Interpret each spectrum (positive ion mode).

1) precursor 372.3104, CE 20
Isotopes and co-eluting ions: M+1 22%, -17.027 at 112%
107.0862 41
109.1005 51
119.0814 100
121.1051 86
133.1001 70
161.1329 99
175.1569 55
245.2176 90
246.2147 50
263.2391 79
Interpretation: Best ion formula, uncertain: C21H42NO4+. RT = 2.3 min

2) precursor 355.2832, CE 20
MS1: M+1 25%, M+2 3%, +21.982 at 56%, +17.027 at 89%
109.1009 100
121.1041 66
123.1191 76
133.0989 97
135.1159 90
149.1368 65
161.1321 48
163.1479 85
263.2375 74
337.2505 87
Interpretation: Ion formula C21H39O4+; adduct and structure open. A better scan would help confirm this. Much of the strong signal is not assigned to this ion. RT = 2.3 min

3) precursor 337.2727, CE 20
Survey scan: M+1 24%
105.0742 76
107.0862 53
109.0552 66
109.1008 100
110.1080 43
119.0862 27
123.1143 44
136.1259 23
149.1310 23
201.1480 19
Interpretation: Best ion formula, uncertain: C21H37O3+. RT = 2.3 min

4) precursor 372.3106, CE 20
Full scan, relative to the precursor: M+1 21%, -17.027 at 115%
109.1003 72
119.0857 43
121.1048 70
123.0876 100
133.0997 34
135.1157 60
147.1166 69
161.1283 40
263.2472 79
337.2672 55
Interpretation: Ion formula C21H42NO4+; adduct and structure open. Much of the strong signal is not assigned to this ion. RT = 2.3 min

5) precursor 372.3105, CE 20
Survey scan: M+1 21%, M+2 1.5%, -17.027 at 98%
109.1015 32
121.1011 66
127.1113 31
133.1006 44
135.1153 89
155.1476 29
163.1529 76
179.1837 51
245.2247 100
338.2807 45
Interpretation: Best ion formula, uncertain: C21H42NO4+. RT = 2.3 min

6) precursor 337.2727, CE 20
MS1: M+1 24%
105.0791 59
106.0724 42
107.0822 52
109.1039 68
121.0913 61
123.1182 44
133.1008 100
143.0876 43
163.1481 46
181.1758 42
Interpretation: Tentatively Pregnanetriol, CC(O)C1(O)CCC2C3CCC4CC(O)CCC4(C)C3CCC21C (C21H36O3, [M+H]+). Much of the strong signal is not assigned to this ion. RT = 2.3 min

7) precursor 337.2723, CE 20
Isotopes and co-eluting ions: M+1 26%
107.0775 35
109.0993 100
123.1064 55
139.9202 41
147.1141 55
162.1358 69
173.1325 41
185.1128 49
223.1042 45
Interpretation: Ion formula C21H37O3+; adduct and structure open. Another ion of the same compound would help confirm this. Much of the strong signal is not assigned to this ion. RT = 2.3 min

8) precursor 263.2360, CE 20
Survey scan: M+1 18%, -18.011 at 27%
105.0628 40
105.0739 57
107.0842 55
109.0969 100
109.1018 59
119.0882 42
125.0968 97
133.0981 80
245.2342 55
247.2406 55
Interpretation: Best ion formula, uncertain: C18H31O+. Much of the strong signal is not assigned to this ion. RT = 2.3 min

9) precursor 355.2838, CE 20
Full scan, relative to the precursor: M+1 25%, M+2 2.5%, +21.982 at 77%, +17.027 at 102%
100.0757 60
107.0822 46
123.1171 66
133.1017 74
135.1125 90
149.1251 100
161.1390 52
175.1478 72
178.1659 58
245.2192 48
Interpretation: Best ion formula, uncertain: C21H39O4+. Much of the strong signal is not assigned to this ion. RT = 2.3 min

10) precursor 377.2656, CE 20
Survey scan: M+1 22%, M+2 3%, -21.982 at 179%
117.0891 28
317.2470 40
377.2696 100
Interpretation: Best ion formula, uncertain: C21H38NaO4+. Another ion of the same compound would help confirm this. RT = 2.3 min.
Assigned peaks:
  317.2470 C19H34NaO2+ (loss of C2H4O2)
  377.2696 C21H38NaO4+ precursor

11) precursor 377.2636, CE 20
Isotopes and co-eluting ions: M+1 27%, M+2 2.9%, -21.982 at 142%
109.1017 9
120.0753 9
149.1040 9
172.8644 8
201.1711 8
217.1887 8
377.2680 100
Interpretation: Best ion formula, uncertain: C21H38NaO4+. Another ion of the same compound would help confirm this. RT = 2.3 min

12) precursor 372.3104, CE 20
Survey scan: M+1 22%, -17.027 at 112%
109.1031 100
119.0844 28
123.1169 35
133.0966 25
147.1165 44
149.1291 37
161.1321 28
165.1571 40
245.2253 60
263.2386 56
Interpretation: Ion formula C21H42NO4+; adduct and structure open. Another ion of the same compound would help confirm this. Much of the strong signal is not assigned to this ion. RT = 2.3 min

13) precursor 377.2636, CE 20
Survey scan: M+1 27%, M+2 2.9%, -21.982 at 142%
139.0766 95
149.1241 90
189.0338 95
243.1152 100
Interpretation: Best ion formula, uncertain: C21H38NaO4+. Another ion of the same compound would help confirm this. RT = 2.3 min

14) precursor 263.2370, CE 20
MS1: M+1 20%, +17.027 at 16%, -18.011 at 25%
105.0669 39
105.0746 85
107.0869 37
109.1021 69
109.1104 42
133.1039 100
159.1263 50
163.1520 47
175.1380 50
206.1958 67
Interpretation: Best ion formula, uncertain: C18H31O+. Much of the strong signal is not assigned to this ion. RT = 2.3 min

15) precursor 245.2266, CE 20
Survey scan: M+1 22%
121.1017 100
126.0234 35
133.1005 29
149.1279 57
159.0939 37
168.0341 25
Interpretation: Best ion formula, uncertain: C18H29+. Much of the strong signal is not assigned to this ion. RT = 2.3 min

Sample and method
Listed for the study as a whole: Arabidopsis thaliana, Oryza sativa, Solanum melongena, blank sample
Instrument: Waters XEVO-G2QTOF
Study: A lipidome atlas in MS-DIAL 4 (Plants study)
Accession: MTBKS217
